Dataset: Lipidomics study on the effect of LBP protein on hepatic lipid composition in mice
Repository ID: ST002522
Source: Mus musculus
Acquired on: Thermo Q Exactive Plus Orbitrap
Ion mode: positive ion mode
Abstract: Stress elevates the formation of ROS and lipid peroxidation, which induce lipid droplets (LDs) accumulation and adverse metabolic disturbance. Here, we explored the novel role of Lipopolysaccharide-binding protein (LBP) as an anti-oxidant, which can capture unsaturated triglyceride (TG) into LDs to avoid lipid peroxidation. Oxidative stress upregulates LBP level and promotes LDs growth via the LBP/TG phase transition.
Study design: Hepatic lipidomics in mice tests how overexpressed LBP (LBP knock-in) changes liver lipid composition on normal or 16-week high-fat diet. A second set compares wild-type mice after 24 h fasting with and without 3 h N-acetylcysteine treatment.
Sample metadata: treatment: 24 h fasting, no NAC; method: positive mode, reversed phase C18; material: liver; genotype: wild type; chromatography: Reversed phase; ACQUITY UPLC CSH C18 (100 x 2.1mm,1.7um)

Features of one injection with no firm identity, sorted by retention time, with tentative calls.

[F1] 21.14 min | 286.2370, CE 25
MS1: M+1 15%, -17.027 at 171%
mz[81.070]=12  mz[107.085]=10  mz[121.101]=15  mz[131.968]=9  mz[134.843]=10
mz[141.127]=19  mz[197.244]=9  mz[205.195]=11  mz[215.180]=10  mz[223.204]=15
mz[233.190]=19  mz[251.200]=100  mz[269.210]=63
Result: Ion C16H32NO3+, likely [M+NH4]+ of C16H28O3; structure open.

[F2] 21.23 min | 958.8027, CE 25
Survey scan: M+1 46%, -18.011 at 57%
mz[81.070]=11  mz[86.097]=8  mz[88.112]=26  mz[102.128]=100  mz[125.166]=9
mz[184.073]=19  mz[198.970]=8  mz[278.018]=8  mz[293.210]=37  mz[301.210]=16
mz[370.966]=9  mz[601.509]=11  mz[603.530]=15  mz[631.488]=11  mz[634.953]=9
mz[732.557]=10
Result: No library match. Formula: undetermined. By mass alone: 102.128 C6H16N+, 88.112 C5H14N+, 86.097 C5H12N+, 81.070 C6H9+.

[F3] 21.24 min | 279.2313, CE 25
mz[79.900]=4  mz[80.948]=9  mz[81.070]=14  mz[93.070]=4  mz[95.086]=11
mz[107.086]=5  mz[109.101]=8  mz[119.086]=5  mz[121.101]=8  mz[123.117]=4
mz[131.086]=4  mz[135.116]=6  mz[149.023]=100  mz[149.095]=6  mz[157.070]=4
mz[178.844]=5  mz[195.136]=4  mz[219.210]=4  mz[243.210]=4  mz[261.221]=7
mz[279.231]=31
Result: Ion formula C18H31O2+; adduct and structure open. The spectrum may be mixed.

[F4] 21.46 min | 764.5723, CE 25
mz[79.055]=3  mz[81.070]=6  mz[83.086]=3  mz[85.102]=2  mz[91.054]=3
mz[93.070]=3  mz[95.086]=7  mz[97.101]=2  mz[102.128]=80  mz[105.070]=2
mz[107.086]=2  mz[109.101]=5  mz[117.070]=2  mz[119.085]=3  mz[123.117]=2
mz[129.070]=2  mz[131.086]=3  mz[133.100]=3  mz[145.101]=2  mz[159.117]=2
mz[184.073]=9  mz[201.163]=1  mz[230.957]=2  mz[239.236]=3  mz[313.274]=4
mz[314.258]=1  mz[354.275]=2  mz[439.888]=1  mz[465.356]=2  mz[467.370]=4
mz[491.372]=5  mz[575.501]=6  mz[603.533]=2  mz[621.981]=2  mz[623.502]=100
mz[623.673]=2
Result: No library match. Formula: undetermined. By mass alone: 102.128 C6H16N+, 95.086 C7H11+, 81.070 C6H9+. The spectrum may be mixed.

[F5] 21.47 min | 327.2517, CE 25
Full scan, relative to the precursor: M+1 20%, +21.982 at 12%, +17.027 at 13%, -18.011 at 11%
mz[81.070]=30[C6H9+]  mz[83.086]=17[C6H11+]  mz[89.060]=43  mz[95.085]=41[C7H11+]  mz[98.985]=26
mz[103.899]=14  mz[109.102]=26[C8H13+]  mz[111.117]=16[C8H15+]  mz[123.117]=27[C9H15+]  mz[133.086]=31
mz[144.898]=13  mz[151.146]=14  mz[161.132]=15[C12H17+]  mz[165.126]=13  mz[181.044]=13
mz[189.162]=16  mz[217.196]=22[C16H25+]  mz[235.205]=15  mz[271.227]=29[C16H31O3+ (C3H4O lost)]  mz[327.253]=100[C19H35O4+ precursor]
Result: Tentative composition C19H35O4+. Confidence 0.81.

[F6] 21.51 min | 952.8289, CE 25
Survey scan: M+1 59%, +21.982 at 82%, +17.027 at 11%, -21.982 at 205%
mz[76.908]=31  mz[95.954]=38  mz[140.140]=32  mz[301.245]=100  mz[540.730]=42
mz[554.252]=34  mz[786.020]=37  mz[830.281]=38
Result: Tentative composition C61H110NO6+.

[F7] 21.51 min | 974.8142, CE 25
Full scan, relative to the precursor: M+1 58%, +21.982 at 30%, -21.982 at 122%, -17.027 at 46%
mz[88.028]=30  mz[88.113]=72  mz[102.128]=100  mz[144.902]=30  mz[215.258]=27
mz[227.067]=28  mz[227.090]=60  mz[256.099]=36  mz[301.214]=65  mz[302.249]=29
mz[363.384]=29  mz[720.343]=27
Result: Tentative composition C63H108NO6+.

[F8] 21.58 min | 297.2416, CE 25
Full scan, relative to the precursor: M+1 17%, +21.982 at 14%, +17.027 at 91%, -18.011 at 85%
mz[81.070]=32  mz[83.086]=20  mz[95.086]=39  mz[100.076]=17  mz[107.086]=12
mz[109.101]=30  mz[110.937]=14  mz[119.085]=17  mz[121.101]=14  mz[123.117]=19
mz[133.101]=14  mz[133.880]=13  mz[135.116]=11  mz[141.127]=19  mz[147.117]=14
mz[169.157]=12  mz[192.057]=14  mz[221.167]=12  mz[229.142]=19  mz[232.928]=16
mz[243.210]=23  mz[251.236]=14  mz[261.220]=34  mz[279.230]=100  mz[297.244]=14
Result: Ion formula C18H33O3+; adduct and structure open.

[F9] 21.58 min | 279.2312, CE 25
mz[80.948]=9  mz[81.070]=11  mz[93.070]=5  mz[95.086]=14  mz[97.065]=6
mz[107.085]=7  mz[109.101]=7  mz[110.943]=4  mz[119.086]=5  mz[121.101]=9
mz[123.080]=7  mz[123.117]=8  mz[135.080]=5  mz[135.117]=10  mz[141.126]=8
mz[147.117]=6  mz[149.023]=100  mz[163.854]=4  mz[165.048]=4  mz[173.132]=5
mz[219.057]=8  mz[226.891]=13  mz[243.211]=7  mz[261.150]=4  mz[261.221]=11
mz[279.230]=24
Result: Ion formula C18H31O2+; adduct and structure open. The spectrum may be mixed.

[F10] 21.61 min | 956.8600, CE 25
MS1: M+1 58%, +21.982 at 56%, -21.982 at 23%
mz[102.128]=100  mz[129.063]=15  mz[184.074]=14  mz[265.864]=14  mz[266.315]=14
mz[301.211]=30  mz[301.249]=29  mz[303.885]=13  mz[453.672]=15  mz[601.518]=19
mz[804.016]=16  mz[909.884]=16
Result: Tentative composition C61H114NO6+.

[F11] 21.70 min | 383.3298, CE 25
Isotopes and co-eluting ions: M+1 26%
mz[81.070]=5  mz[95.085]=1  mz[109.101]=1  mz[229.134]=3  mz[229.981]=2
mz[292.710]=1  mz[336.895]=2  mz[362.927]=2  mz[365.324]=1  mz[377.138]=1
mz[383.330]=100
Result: Tentative composition C27H43O+.

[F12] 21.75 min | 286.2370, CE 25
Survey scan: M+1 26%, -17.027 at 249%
mz[95.086]=11[C7H11+]  mz[141.127]=20[C9H17O+]  mz[155.142]=9  mz[168.054]=9  mz[205.194]=11
mz[215.180]=10[C16H23+ (H9NO3 lost)]  mz[233.190]=18[C16H25O+ (2 H2O + NH3 lost)]  mz[251.200]=100  mz[269.210]=70[C16H29O3+ (NH3 lost)]
Result: Ion C16H32NO3+, likely [M+NH4]+ of C16H28O3; structure open. Confidence 0.85.

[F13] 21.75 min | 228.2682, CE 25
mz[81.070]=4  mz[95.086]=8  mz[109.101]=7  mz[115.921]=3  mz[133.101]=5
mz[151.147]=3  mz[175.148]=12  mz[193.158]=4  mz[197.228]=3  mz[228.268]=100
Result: Tentative composition C15H34N+. A better scan would help confirm this. The spectrum may be mixed.

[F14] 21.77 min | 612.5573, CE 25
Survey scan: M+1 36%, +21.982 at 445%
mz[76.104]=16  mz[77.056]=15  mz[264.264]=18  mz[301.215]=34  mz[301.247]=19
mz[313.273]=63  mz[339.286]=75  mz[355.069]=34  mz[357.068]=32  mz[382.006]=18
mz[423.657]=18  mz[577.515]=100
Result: Ion formula C37H74NO5+; adduct and structure open. A better scan would help confirm this.

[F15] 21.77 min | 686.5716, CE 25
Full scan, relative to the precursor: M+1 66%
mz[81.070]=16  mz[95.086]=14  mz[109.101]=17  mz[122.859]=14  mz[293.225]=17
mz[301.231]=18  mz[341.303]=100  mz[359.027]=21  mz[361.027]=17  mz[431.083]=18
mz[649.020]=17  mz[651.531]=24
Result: Tentative composition C43H76NO5+. A better scan would help confirm this.

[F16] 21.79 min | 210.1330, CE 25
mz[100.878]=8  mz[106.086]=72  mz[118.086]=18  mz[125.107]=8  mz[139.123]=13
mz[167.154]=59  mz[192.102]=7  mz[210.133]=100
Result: [M+H]+ of C8H19NO5; best candidate, uncertain: bis-tris, OCCN(CCO)C(CO)(CO)CO. The spectrum may be mixed.
